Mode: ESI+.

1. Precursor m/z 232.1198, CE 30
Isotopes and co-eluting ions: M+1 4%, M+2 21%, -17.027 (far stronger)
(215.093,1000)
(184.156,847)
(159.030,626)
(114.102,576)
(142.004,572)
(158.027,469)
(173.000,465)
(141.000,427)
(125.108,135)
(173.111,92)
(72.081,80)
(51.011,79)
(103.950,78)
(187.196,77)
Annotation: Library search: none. Formula: undetermined. Mass differences fit NH3 to 215.093. By mass alone: 114.102 C5H12N3+, 72.081 C4H10N+. Elutes at 7.1 min.

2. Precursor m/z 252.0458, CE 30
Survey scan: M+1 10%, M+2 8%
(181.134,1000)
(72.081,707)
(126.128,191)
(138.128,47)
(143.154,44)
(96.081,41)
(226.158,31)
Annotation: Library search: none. Formula: undetermined. Elutes at 7.2 min.

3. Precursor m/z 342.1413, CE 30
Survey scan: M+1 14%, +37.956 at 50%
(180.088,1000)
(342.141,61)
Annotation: Ion formula probably C13H20N5O6+. A better scan would help confirm this. (p = 0.76). Elutes at 7.2 min.
Annotated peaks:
- 342.141 = C13H20N5O6+ (precursor)
- 180.088 = C7H10N5O+

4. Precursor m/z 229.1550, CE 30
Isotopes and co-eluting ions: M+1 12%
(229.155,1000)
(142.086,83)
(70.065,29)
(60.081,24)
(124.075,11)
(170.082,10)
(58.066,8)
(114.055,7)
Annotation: Likely Tmap, CC(C(=O)N1CCCC1C(=O)[O-])[N+](C)(C)C (C11H21N2O3, [M]+). Class: Carboxylic acids and derivatives. (p = 0.71). Elutes at 7.2 min.
Possible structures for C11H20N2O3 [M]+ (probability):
- Tmap, CC(C(=O)N1CCCC1C(=O)[O-])[N+](C)(C)C: 0.71
- not listed: 0.29
Annotated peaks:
- 229.155 = C11H21N2O3+ (precursor)
- 170.082 = C8H12NO3+ loss of C3H9N
- 142.086 = C7H12NO2+ loss of C4H9NO
- 124.075 = C7H10NO+
- 114.055 = C5H8NO2+
- 70.065 = C4H8N+ pyrrolinium (proline/pyrrolidine immonium)
- 60.081 = C3H10N+ protonated trimethylamine
- 58.066 = C3H8N+

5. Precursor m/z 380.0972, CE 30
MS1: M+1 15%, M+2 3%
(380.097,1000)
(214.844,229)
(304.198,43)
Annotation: Ion formula probably C13H19KN5O6+. Another ion of the same compound would help confirm this. Elutes at 7.2 min.

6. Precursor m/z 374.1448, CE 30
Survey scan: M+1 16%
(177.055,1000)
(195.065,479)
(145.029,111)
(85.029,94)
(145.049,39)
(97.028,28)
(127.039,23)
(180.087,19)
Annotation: Tentatively COc1cc(C=CC(=O)O)ccc1OC1OC(CO)C(O)C(O)C1O or a related isomer (C16H20O9, [M+NH4]+). Class: Organooxygen compounds. (p = 0.61). Elutes at 7.2 min.
Possible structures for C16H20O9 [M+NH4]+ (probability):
- COc1cc(C=CC(=O)O)ccc1OC1OC(CO)C(O)C(O)C1O: 0.61
- Feruloyl Hexoside, COc1cc(C=CC(=O)OC2OC(CO)C(O)C(O)C2O)ccc1O: 0.12
- not listed: 0.27
Annotated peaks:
- 195.065 = C10H11O4+
- 177.055 = C10H9O3+
- 145.029 = C9H5O2+
- 85.029 = C4H5O2+

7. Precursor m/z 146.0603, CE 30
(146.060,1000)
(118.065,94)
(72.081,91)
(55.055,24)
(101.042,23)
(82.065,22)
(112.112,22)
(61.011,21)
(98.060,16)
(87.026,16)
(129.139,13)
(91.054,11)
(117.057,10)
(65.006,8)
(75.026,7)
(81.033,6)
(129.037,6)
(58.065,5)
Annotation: The ion is C9H8NO+. The spectrum may be mixed. Elutes at 7.2 min.

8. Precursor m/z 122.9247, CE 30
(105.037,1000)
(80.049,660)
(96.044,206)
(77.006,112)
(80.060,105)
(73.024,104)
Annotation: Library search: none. Formula: undetermined. Elutes at 7.2 min.

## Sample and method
Source: Arabidopsis thaliana
MS platform: Thermo Q Exactive HF hybrid Orbitrap
Sample: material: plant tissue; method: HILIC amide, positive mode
Dataset: Arabidopsis Nit1 knockout metabolomics
